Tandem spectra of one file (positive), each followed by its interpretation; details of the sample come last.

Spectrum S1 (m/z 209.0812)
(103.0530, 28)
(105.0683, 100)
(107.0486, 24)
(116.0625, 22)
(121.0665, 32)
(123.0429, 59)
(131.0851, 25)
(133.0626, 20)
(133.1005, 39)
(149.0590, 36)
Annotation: Tentative composition C11H13O4+. Elutes at 185 s.

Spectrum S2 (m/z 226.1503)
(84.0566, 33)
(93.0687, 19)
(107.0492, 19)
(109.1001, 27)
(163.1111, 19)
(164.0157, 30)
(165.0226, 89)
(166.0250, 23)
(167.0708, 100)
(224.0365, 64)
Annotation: No annotation. Elutes at 186 s.

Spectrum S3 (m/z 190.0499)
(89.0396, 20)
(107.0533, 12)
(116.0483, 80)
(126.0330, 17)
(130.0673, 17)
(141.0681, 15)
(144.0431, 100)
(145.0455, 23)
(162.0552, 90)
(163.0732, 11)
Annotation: Ion formula C10H8NO3+; adduct and structure open. Elutes at 202 s.

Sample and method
Species: Mus musculus
MS platform: maXis
Treatment stage: Post-treatment
Time: day after treatment: d16
Treatment: drinking water only (control)
Method: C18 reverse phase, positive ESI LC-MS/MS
Material: feces
